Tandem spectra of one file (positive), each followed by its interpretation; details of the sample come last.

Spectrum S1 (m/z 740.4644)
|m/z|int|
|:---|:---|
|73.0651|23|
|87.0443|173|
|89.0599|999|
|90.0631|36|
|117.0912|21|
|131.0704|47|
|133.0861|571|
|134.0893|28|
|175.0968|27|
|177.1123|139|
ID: [M+NH4]+ of C32H66O17, probably HO-PEG16-OH, OCCOCCOCCOCCOCCOCCOCCOCCOCCOCCOCCOCCOCCOCCOCCOCCO. Class: Organooxygen compounds. Estimated probability 0.84. Retention 136 s.
Candidates for C32H66O17 [M+NH4]+, with the chance of each: HO-PEG16-OH, OCCOCCOCCOCCOCCOCCOCCOCCOCCOCCOCCOCCOCCOCCOCCOCCO (0.84) | none of these (0.16)

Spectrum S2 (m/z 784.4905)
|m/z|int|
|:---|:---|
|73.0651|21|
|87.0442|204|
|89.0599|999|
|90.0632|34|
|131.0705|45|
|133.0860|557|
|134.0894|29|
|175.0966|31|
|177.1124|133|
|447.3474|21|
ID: Fragments: 133.0860 C6H13O3+, 89.0599 C4H9O2+. [M+NH4]+ of C34H70O18, probably HO-PEG17-OH, OCCOCCOCCOCCOCCOCCOCCOCCOCCOCCOCCOCCOCCOCCOCCOCCOCCO. Class: Organooxygen compounds. Estimated probability 0.87. Retention 137 s.
Candidates for C34H70O18 [M+NH4]+, with the chance of each: HO-PEG17-OH, OCCOCCOCCOCCOCCOCCOCCOCCOCCOCCOCCOCCOCCOCCOCCOCCOCCO (0.87) | none of these (0.13)

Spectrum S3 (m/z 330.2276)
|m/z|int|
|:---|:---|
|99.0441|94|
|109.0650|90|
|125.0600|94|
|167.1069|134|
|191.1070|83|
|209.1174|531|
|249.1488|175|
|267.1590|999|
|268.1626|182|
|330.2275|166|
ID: Peaks explained: 267.1590 C15H23O4+, 249.1488 C15H21O3+. C17H32NO5+; most likely C17H28O5 as [M+NH4]+. No structure assigned. Estimated probability 0.84. Retention 137 s.
Candidates for C17H28O5 [M+NH4]+, with the chance of each: Arteether, CCOC1OC2OC3(C)CCC4C(C)CCC(C1C)C24OO3 (0.22) | none of these (0.78)

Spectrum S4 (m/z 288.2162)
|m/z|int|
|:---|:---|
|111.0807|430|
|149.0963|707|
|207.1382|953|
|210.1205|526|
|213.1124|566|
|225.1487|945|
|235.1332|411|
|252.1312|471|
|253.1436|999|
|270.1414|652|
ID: Ion formula probably C15H30NO4+. A better scan would help confirm this. Estimated probability 0.87. Retention 138 s.

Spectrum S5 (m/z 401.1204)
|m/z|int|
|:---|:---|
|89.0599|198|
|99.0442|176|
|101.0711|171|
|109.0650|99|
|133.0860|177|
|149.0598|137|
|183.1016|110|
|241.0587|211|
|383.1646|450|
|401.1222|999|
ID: C19H22NaO8+; most likely C19H22O8 as [M+Na]+. No structure assigned. A better scan would help confirm this. Estimated probability 0.82. Retention 140 s.

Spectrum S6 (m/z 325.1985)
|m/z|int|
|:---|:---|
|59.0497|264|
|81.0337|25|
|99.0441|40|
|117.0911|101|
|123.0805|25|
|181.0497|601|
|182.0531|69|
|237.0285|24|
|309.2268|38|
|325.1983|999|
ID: Ion formula probably C16H30NaO5+. Another ion of the same compound would help confirm this. Retention 143 s.

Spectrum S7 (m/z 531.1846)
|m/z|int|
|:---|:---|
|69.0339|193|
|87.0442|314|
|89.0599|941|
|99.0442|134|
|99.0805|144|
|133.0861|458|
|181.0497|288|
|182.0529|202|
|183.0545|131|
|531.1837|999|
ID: Fragment formulas: 181.0497 C9H9O4+, 133.0861 C6H13O3+, 99.0805 C6H11O+, 89.0599 C4H9O2+, 87.0442 C4H7O2+, 69.0339 C4H5O+. Ion formula probably C25H32NaO11+. Estimated probability 0.63. Retention 143 s.

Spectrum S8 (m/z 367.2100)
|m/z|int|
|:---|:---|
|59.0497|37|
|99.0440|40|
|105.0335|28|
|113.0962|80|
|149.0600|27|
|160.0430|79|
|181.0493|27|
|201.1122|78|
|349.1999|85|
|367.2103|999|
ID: Mass differences fit H2O to 349.1999. Ion formula probably C20H31O6+. A better scan would help confirm this. Estimated probability 0.83. Retention 144 s.

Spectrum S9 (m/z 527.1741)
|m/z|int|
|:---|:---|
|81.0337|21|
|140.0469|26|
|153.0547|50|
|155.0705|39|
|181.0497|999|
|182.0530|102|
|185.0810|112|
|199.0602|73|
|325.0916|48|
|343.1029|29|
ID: Fragment formulas: 199.0602 C9H11O5+, 185.0810 C9H13O4+, 181.0497 C9H9O4+. Tentatively COc1cc(C(=O)OCC2OC(Oc3cc(OC)c(OC)c(OC)c3)C(O)C(O)C2O)cc(OC)c1O or a related isomer (C24H30O13, [M+H]+). Class: Tannins. Estimated probability 0.53. Retention 144 s.
Candidates for C24H30O13 [M+H]+, with the chance of each: COc1cc(C(=O)OCC2OC(Oc3cc(OC)c(OC)c(OC)c3)C(O)C(O)C2O)cc(OC)c1O (0.12) | COc1cc(OC)c(OC2OC(COC(=O)c3cc(OC)c(O)c(OC)c3)C(O)C(O)C2O)c(OC)c1 (in silico) (0.04) | none of these (0.84)

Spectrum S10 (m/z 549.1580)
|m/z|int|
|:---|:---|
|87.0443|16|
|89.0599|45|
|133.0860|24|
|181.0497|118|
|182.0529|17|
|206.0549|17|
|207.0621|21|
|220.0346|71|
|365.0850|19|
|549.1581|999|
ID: Assigned ions: 365.0850 C15H18NaO9+, 207.0621 C9H12NaO4+, 181.0497 C9H9O4+, 133.0860 C6H13O3+, 89.0599 C4H9O2+, 87.0443 C4H7O2+. Tentatively COc1cc(C(=O)OCC2OC(Oc3cc(OC)c(OC)c(OC)c3)C(O)C(O)C2O)cc(OC)c1O or a related isomer (C24H30O13, [M+Na]+). Class: Tannins. Estimated probability 0.52. Retention 144 s.
Candidates for C24H30O13 [M+Na]+, with the chance of each: COc1cc(OC)c(OC2OC(COC(=O)c3cc(OC)c(O)c(OC)c3)C(O)C(O)C2O)c(OC)c1 (in silico) (0.04) | COc1cc(C(=O)OCC2OC(Oc3c(OC)cc(CO)cc3OC)C(O)C(O)C2O)cc(OC)c1O (in silico) (0.04) | COc1cc(C(=O)OCC2OC(Oc3cc(OC)c(OC)c(OC)c3)C(O)C(O)C2O)cc(OC)c1O (0.03) | none of these (0.89)

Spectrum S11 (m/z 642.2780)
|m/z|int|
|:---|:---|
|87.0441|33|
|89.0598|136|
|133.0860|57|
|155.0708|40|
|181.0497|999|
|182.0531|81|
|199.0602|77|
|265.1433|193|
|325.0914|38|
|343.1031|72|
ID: Assigned ions: 265.1433 C15H21O4+, 199.0602 C9H11O5+, 181.0497 C9H9O4+, 89.0598 C4H9O2+. Tentatively COc1cc(C(=O)OCC2OC(OC3CC4(C)COC(C)(C3)C4(O)C=CC(C)=CC(=O)O)C(O)C(O)C2O)cc(OC)c1O or a related isomer (C30H40O14, [M+NH4]+). Estimated probability 0.56. Retention 145 s.
Candidates for C30H40O14 [M+NH4]+, with the chance of each: COc1cc(C(=O)OCC2OC(OC3CC4(C)COC(C)(C3)C4(O)C=CC(C)=CC(=O)O)C(O)C(O)C2O)cc(OC)c1O (0.56) | none of these (0.44)

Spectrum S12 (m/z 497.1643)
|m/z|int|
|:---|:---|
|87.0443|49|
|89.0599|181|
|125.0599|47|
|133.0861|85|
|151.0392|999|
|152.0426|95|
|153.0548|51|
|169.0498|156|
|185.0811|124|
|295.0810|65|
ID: Tentatively COc1cc(C(=O)OCC2OC(Oc3cc(OC)c(OC)c(OC)c3)C(O)C(O)C2O)ccc1O or a related isomer (C23H28O12, [M+H]+). Class: Tannins. Estimated probability 0.52. Retention 145 s.
Candidates for C23H28O12 [M+H]+, with the chance of each: COc1cc(C(=O)OCC2OC(Oc3cc(OC)c(OC)c(OC)c3)C(O)C(O)C2O)ccc1O (0.52) | none of these (0.48)

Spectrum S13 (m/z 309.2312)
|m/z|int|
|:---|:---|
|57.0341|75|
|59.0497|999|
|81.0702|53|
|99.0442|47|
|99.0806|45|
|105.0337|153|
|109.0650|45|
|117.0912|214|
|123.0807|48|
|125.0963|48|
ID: Small ions: 117.0912 C6H13O2+, 81.0702 C6H9+, 59.0497 C3H7O+, 57.0341 C3H5O+. No confident formula. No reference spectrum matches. Retention 146 s.

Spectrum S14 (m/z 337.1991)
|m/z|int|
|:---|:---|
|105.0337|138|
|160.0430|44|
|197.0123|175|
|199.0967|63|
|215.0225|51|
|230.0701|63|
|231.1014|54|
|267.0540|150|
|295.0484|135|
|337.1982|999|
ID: No confident formula. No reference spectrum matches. Retention 146 s.

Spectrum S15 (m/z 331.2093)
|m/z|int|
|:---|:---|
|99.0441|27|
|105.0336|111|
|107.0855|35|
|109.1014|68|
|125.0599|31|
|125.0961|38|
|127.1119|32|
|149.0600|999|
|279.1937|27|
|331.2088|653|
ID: The ion is C15H32NaO6+. Another ion of the same compound would help confirm this. Retention 147 s.

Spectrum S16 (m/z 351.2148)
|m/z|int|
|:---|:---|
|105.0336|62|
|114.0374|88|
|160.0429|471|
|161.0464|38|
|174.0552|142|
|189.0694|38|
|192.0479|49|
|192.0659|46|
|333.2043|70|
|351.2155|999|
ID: Mass differences fit H2O to 333.2043. Ion formula probably C20H31O5+. A better scan would help confirm this. Retention 147 s.

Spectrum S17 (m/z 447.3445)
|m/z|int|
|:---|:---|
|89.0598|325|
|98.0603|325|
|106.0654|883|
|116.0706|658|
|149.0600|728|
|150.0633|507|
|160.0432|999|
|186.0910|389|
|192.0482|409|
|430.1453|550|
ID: Small ions: 116.0706 C5H10NO2+, 106.0654 C7H8N+, 98.0603 C5H8NO+, 89.0598 C4H9O2+. No confident formula. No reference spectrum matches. Retention 148 s.

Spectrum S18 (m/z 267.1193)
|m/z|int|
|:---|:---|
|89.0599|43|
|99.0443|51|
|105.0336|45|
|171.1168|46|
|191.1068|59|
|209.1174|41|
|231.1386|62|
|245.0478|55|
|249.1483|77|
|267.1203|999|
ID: Peaks explained: 191.1068 C12H15O2+, 105.0336 C7H5O+, 99.0443 C5H7O2+. C12H20NaO5+; most likely C12H20O5 as [M+Na]+. No structure assigned. Estimated probability 0.83. Retention 149 s.

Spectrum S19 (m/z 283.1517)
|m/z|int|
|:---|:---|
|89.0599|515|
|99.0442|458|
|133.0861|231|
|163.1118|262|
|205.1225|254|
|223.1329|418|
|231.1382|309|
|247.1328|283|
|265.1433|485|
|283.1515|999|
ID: Ion formula probably C13H24NaO5+. The call may need more than this one scan. Estimated probability 0.55. Retention 150 s.

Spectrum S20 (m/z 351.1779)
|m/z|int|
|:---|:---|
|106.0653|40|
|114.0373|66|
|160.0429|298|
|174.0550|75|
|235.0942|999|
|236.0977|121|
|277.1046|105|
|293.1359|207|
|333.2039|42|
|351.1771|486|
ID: Fragment formulas: 293.1359 C14H22NaO5+, 277.1046 C13H18NaO5+, 235.0942 C11H16NaO4+. C17H28NaO6+; most likely C17H28O6 as [M+Na]+. No structure assigned. Estimated probability 0.85. Retention 150 s.

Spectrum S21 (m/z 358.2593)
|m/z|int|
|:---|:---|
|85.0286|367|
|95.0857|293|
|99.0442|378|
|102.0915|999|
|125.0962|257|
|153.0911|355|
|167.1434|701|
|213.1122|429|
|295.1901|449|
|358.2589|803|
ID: Main product ions: 295.1901 C17H27O4+, 167.1434 C11H19O+, 102.0915 C5H12NO+. Ion formula probably C19H36NO5+. Estimated probability 0.56. Retention 151 s.

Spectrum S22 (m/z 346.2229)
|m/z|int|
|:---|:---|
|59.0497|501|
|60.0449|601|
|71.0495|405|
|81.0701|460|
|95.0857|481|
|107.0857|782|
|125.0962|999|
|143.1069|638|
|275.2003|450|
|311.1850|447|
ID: Mass differences fit H2O + NH3 to 311.1850. Peaks explained: 125.0962 C8H13O+, 107.0857 C8H11+. Ion formula probably C17H32NO6+. Estimated probability 0.81. Retention 152 s.

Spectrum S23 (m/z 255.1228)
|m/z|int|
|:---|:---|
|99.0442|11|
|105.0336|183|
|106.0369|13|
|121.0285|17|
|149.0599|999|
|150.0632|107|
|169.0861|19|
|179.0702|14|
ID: Fragments: 149.0599 C9H9O2+, 105.0336 C7H5O+. [M+H]+ of C13H18O5, probably 2-[2-(2-hydroxyethoxy)ethoxy]ethyl benzoate, O=C(OCCOCCOCCO)c1ccccc1. Class: Benzene and substituted derivatives. Estimated probability 0.79. Retention 153 s.
Candidates for C13H18O5 [M+H]+, with the chance of each: 2-[2-(2-hydroxyethoxy)ethoxy]ethyl benzoate, O=C(OCCOCCOCCO)c1ccccc1 (0.79) | none of these (0.21)

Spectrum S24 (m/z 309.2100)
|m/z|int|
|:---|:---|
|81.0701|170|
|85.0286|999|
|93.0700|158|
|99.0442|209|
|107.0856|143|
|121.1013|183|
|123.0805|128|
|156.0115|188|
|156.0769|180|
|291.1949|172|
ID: Small ions: 121.1013 C9H13+, 107.0856 C8H11+, 99.0442 C5H7O2+, 93.0700 C7H9+, 85.0286 C4H5O2+, 81.0701 C6H9+. No confident formula. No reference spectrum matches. Retention 153 s.

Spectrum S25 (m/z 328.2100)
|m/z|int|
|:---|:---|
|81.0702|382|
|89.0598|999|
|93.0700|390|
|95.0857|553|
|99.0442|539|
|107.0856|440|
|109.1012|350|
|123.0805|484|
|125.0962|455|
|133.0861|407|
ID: Ion formula probably C17H30NO5+. A better scan would help confirm this. Estimated probability 0.83. Retention 155 s.

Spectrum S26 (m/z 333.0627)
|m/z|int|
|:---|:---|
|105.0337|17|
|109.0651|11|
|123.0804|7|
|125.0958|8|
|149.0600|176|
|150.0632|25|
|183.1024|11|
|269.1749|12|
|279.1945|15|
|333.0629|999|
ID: Tentatively Sulfadimethoxine, COc1cc(NS(=O)(=O)c2ccc(N)cc2)nc(OC)n1 (C12H14N4O4S, [M+Na]+). Class: Benzene and substituted derivatives. Another ion of the same compound would help confirm this. Estimated probability 0.54. Retention 155 s.

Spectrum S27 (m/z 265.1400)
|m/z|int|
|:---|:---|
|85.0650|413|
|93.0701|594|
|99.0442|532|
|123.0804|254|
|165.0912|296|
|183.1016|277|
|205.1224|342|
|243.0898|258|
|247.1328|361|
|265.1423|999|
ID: Small ions: 99.0442 C5H7O2+, 93.0701 C7H9+, 85.0650 C5H9O+. Ranked ion formulas (unconfirmed): C10H21N2O6+ 0.24. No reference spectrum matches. Retention 157 s.

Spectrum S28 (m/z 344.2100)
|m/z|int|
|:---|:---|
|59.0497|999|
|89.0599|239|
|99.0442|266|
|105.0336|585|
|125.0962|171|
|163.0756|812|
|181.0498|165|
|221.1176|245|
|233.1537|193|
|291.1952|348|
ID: Small ions: 99.0442 C5H7O2+, 89.0599 C4H9O2+, 59.0497 C3H7O+. No confident formula. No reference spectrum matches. Retention 158 s.

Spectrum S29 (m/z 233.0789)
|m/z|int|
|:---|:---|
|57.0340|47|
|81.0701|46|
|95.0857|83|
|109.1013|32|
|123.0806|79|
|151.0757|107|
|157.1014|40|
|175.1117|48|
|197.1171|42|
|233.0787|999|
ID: Peaks explained: 151.0757 C9H11O2+, 95.0857 C7H11+. C11H14NaO4+; most likely C11H14O4 as [M+Na]+. No structure assigned. Estimated probability 0.77. Retention 158 s.
Candidates for C11H14O4 [M+Na]+, with the chance of each: COc1ccc(CCC(=O)O)cc1OC (0.14) | none of these (0.86)

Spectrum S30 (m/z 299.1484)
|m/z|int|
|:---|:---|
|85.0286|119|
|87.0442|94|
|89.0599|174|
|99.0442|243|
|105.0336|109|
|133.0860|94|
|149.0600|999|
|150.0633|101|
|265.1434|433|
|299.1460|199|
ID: Ion formula probably C15H23O6+. Another ion of the same compound would help confirm this. Estimated probability 0.84. Retention 158 s.

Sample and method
Organism: Homo sapiens
Acquired on: Q Exactive
Study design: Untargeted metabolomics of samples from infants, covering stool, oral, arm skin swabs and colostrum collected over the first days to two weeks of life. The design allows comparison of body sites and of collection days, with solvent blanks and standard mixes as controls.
Time: day 7
Method: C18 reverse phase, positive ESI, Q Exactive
Extract: ethanol-water (9:1)
Material: feces
